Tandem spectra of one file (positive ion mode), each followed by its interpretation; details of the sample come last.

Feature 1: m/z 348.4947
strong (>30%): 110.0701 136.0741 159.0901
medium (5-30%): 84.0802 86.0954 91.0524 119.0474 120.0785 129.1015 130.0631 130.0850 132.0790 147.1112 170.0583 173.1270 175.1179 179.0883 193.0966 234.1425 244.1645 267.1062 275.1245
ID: Small ions: 86.0954 C5H12N+, 84.0802 C5H10N+. Elutes at 2.8 min.

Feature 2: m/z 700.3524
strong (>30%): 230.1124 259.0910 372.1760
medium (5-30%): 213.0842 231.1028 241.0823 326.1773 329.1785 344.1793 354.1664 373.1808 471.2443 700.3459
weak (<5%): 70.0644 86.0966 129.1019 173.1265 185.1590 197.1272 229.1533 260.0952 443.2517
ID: [M+H]+ of C30H49N7O12; a weak lead is CCC(C)C(NC(=O)C(CCC(=O)O)NC(=O)C(N)CCC(=O)O)C(=O)NC(C(=O)N1CCCC1C(=O)NC(CC(N)=O)C(=O)O)C(C)C or something close to it. Elutes at 2.7 min.
Structure candidates for C30H49N7O12 [M+H]+, most likely first: 0.33 CCC(C)C(NC(=O)C(CCC(=O)O)NC(=O)C(N)CCC(=O)O)C(=O)NC(C(=O)N1CCCC1C(=O)NC(CC(N)=O)C(=O)O)C(C)C; 0.67 not listed
Assigned peaks: 700.3459 = precursor; 229.1533 = C11H21N2O3+; 86.0966 = C5H12N+; 70.0644 = C4H8N+

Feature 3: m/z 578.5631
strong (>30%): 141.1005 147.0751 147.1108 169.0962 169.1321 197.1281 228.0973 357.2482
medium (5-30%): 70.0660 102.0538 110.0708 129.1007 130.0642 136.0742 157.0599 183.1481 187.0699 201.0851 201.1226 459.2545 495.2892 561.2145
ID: Small ions: 130.0642 C9H8N+, 102.0538 C4H8NO2+, 70.0660 C4H8N+. Elutes at 3.3 min.

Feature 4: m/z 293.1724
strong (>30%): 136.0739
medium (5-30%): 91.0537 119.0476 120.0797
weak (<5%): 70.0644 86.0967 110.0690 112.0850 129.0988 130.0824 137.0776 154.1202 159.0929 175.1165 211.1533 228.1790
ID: Small ions: 120.0797 C8H10N+, 91.0537 C7H7+. Elutes at 2.2 min.

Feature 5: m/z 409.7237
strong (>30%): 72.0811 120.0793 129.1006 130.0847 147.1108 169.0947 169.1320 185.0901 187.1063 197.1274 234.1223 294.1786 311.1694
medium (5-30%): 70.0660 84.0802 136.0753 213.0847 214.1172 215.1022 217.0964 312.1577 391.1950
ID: Small ions: 84.0802 C5H10N+, 72.0811 C4H10N+, 70.0660 C4H8N+. Elutes at 3.0 min.

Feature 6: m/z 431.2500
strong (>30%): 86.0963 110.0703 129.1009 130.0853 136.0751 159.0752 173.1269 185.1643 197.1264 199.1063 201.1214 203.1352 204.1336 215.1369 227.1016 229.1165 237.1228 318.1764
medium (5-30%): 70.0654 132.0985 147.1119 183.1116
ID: Ion C19H35N4O7+, likely [M+H]+ of C19H34N4O7; structure open. Elutes at 3.0 min.
Assigned peaks: 318.1764 = C17H24N3O3+ loss of C2H11NO4; 229.1165 = C10H17N2O4+; 227.1016 = C10H15N2O4+; 215.1369 = C10H19N2O3+; 203.1352 = C9H19N2O3+; 201.1214 = C9H17N2O3+; 199.1063 = C9H15N2O3+; 197.1264 = C10H17N2O2+; 185.1643 = C10H21N2O+; 183.1116 = C9H15N2O2+; 173.1269 = C8H17N2O2+; 159.0752 = C6H11N2O3+; 147.1119 = C6H15N2O2+; 136.0751 = C8H10NO+; 130.0853 = C6H12NO2+; 129.1009 = C6H13N2O+; 110.0703 = C5H8N3+; 86.0963 = C5H12N+; 70.0654 = C4H8N+

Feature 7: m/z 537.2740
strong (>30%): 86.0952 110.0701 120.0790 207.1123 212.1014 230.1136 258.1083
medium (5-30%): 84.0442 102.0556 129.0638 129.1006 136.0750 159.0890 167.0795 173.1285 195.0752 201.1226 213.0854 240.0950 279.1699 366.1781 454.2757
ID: Small ions: 102.0556 C4H8NO2+, 86.0952 C5H12N+, 84.0442 C4H6NO+. Elutes at 3.3 min.

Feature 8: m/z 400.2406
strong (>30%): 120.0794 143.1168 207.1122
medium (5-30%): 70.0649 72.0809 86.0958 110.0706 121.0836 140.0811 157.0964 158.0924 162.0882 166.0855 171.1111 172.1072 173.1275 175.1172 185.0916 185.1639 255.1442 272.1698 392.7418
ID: Best ion formula, uncertain: C19H34N3O6+. The call may need more than this one scan. Elutes at 3.5 min.
Assigned peaks: 207.1122 = C11H15N2O2+ loss of C8H19NO4; 185.1639 = C10H21N2O+; 185.0916 = C8H13N2O3+; 173.1275 = C8H17N2O2+; 172.1072 = C7H14N3O2+; 171.1111 = C8H15N2O2+; 166.0855 = C9H12NO2+; 162.0882 = C10H12NO+; 157.0964 = C7H13N2O2+; 143.1168 = C7H15N2O+; 140.0811 = C6H10N3O+; 120.0794 = C8H10N+; 110.0706 = C5H8N3+; 86.0958 = C5H12N+; 72.0809 = C4H10N+; 70.0649 = C4H8N+

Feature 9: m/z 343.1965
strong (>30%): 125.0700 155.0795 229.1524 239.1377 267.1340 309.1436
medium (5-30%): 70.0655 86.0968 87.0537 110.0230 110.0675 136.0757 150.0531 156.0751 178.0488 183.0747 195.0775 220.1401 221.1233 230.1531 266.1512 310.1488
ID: Ion C15H27N4O5+, likely [M+H]+ of C15H26N4O5; structure open. Elutes at 1.5 min.
Assigned peaks: 267.1340 = C13H19N2O4+ loss of C2H8N2O; 239.1377 = C12H19N2O3+ loss of C3H8N2O2; 229.1524 = C11H21N2O3+ loss of C4H6N2O2; 221.1233 = C7H17N4O4+ loss of C8H10O; 183.0747 = C8H11N2O3+ loss of C7H16N2O2; 178.0488 = C9H8NO3+ loss of C6H19N3O2; 156.0751 = C6H10N3O2+ loss of C9H17NO3; 155.0795 = C7H11N2O2+ loss of C8H16N2O3; 150.0531 = C8H8NO2+ loss of C7H19N3O3; 136.0757 = C8H10NO+; 125.0700 = C6H9N2O+; 110.0230 = C5H4NO2+; 87.0537 = C3H7N2O+; 86.0968 = C5H12N+; 70.0655 = C4H8N+

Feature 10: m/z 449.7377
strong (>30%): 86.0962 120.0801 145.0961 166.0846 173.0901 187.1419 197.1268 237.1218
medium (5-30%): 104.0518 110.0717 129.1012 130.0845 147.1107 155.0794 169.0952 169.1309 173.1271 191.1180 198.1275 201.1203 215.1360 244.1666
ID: Small ions: 120.0801 C8H10N+, 86.0962 C5H12N+. Elutes at 3.1 min.

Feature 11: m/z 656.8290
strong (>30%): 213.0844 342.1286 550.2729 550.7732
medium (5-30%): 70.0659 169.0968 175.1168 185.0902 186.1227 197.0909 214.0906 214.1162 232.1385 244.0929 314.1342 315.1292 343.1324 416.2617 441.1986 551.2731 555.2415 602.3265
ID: Small ions: 70.0659 C4H8N+. Elutes at 3.0 min.

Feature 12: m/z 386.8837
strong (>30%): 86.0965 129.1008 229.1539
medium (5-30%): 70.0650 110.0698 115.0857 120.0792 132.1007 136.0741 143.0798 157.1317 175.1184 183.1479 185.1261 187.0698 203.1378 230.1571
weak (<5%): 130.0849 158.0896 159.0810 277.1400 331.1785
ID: Small ions: 115.0857 C5H11N2O+, 86.0965 C5H12N+, 70.0650 C4H8N+. Elutes at 3.0 min.

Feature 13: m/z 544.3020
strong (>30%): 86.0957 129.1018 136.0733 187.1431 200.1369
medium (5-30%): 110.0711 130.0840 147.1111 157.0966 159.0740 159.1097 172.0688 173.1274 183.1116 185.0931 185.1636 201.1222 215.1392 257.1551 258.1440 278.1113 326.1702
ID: Small ions: 86.0957 C5H12N+. Elutes at 2.8 min.

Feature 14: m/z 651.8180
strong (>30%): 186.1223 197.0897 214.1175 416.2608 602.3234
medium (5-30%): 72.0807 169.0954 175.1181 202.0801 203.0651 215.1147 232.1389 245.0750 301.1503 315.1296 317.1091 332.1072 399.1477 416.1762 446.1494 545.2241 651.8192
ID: Small ions: 72.0807 C4H10N+. Elutes at 2.8 min.

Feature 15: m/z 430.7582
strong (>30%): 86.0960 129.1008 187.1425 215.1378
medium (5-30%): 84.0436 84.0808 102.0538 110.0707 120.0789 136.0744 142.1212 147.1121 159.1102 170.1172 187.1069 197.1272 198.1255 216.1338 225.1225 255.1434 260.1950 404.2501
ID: Small ions: 102.0538 C4H8NO2+, 86.0960 C5H12N+, 84.0808 C5H10N+. Elutes at 3.4 min.

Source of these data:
Sample origin: Mus musculus
Acquired on: impact
Preparation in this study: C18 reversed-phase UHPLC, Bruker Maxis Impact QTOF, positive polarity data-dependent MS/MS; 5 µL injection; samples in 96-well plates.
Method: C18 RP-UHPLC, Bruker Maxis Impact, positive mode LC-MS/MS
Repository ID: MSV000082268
